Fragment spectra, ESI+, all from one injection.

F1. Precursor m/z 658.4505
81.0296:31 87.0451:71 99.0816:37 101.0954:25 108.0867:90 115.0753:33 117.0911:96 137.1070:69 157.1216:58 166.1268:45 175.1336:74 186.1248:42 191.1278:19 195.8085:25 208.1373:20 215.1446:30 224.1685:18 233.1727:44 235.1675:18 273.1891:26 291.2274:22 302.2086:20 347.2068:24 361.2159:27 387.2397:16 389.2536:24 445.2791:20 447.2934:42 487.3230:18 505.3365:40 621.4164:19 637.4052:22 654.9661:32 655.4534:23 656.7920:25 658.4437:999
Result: By mass alone: 137.1070 C8H13N2+, 117.0911 C6H13O2+. tR 539 s.

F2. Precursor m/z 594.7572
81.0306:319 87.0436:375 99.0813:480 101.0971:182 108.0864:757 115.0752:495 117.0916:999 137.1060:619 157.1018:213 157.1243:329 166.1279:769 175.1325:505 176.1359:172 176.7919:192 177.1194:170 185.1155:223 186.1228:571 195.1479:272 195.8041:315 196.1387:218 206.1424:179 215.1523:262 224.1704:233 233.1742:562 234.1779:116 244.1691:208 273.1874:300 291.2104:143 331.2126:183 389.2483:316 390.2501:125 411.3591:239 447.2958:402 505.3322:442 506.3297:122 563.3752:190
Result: By mass alone: 117.0916 C6H13O2+, 99.0813 C6H11O+, 87.0436 C4H7O2+. tR 540 s.

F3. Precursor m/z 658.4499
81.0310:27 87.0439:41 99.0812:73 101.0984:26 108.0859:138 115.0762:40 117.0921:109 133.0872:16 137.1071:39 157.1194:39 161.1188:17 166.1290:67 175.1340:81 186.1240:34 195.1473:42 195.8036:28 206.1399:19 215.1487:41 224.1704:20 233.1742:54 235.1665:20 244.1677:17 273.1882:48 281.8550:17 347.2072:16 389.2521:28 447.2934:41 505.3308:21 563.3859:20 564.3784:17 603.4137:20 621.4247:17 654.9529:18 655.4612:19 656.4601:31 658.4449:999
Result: By mass alone: 115.0762 C6H11O2+, 99.0812 C6H11O+, 87.0439 C4H7O2+. tR 540 s.

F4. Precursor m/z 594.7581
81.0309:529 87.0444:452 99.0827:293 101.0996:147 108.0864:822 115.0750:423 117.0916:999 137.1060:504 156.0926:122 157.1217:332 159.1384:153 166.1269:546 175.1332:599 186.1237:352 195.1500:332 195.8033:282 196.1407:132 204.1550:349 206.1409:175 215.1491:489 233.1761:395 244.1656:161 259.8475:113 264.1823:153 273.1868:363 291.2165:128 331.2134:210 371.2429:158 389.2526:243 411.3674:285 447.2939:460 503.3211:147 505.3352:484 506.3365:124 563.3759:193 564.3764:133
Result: By mass alone: 159.1384 C9H19O2+, 117.0916 C6H13O2+, 87.0444 C4H7O2+. tR 540 s.

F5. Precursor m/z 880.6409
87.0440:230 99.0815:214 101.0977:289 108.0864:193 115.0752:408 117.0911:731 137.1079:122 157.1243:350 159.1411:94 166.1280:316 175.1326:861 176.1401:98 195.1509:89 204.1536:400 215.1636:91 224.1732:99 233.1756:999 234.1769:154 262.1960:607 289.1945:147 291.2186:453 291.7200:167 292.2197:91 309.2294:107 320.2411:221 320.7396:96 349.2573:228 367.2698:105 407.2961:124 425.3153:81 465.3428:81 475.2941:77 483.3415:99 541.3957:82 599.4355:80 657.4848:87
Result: By mass alone: 137.1079 C8H13N2+, 117.0911 C6H13O2+, 87.0440 C4H7O2+. tR 540 s.

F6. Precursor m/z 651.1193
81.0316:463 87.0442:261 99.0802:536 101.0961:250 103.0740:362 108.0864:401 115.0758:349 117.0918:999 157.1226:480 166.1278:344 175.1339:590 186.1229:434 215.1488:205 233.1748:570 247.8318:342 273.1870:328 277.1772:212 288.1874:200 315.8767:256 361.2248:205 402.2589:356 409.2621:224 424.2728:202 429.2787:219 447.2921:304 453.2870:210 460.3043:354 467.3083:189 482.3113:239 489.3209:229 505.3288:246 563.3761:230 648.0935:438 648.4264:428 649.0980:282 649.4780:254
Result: By mass alone: 157.1226 C9H17O2+, 117.0918 C6H13O2+, 115.0758 C6H11O2+. tR 542 s.

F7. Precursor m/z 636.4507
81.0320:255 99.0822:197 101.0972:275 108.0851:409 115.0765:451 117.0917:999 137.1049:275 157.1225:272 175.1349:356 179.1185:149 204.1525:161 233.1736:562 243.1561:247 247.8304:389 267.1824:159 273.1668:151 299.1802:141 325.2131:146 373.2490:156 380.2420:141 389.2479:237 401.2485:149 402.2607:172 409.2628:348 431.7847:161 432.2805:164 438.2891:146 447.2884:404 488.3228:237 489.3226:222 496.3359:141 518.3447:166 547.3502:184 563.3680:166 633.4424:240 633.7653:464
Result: By mass alone: 157.1225 C9H17O2+, 117.0917 C6H13O2+. tR 542 s.

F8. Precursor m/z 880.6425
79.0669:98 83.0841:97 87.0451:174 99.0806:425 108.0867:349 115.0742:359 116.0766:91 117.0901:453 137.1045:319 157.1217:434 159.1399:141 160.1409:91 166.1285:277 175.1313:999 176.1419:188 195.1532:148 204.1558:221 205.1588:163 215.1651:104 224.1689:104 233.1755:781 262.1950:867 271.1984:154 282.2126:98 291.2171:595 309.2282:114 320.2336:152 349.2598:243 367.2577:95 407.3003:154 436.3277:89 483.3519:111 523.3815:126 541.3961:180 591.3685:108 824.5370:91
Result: By mass alone: 99.0806 C6H11O+. tR 542 s.

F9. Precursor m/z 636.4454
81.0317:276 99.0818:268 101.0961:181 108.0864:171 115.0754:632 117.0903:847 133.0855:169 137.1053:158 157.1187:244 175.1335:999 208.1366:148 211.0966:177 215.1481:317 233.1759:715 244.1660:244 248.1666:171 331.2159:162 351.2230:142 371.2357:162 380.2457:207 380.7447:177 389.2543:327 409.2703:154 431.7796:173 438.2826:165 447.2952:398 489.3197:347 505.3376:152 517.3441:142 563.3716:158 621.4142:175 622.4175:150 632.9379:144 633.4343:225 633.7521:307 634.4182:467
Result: By mass alone: 115.0754 C6H11O2+, 101.0961 C6H13O+. tR 543 s.

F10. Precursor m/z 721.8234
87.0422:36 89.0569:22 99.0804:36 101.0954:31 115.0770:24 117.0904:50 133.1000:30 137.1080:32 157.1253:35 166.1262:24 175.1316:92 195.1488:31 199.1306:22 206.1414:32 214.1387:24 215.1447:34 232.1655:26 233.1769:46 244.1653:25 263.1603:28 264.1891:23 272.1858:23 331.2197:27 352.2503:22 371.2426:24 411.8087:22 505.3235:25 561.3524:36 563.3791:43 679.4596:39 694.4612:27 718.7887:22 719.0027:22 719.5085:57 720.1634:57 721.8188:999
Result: By mass alone: 137.1080 C8H13N2+, 99.0804 C6H11O+. tR 543 s.

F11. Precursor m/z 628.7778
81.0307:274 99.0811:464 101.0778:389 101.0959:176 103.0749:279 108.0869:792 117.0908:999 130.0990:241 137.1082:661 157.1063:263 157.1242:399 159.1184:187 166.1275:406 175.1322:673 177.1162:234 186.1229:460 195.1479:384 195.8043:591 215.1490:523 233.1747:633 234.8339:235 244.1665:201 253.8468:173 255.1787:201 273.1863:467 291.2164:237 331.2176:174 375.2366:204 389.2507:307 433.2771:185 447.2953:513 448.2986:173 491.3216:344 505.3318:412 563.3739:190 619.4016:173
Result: By mass alone: 137.1082 C8H13N2+, 99.0811 C6H11O+. tR 544 s.

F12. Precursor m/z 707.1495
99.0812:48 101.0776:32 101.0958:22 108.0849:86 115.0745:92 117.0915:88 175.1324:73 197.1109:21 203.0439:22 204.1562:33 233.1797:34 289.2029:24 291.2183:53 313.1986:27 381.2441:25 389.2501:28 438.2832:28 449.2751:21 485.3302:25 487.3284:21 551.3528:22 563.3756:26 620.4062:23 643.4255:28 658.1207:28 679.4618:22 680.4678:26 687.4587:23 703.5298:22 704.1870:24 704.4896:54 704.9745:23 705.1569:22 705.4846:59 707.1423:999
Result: By mass alone: 117.0915 C6H13O2+, 99.0812 C6H11O+. tR 544 s.

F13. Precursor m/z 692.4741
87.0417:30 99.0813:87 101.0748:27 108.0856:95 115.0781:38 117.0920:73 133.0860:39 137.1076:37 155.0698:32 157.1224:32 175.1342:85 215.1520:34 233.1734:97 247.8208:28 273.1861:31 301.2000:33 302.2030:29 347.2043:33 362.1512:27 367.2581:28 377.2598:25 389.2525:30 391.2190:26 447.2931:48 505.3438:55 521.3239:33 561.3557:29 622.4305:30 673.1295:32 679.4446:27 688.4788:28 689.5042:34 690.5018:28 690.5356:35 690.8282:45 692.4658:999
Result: By mass alone: 137.1076 C8H13N2+, 133.0860 C6H13O3+, 99.0813 C6H11O+. tR 545 s.

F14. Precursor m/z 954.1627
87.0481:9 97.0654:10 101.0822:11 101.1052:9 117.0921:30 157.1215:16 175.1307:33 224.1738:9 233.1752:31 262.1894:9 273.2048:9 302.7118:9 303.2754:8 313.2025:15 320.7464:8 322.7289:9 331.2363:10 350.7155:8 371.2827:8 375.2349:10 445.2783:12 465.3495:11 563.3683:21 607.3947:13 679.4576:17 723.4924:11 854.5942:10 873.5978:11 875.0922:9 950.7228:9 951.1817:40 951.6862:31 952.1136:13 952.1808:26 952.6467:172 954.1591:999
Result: By mass alone: 101.0822 C3H9N4+, 97.0654 C6H9O+. tR 546 s.

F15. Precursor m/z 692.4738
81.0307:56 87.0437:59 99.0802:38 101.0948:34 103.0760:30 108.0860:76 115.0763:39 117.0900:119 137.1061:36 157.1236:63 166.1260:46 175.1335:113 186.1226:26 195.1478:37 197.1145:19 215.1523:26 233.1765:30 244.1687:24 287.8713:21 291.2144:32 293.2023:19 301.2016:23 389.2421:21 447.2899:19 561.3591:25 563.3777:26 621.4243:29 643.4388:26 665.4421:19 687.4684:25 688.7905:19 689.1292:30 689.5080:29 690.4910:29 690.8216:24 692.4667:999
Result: By mass alone: 115.0763 C6H11O2+, 103.0760 C5H11O2+, 87.0437 C4H7O2+. tR 546 s.

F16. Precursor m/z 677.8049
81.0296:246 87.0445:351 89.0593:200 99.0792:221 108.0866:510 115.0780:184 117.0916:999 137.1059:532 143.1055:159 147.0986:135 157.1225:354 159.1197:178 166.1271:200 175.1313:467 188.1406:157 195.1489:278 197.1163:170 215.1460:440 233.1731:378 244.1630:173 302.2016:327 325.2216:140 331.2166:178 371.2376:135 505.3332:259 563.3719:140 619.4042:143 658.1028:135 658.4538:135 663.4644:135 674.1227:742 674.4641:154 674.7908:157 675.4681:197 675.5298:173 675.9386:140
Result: By mass alone: 157.1225 C9H17O2+, 117.0916 C6H13O2+, 87.0445 C4H7O2+. tR 546 s.
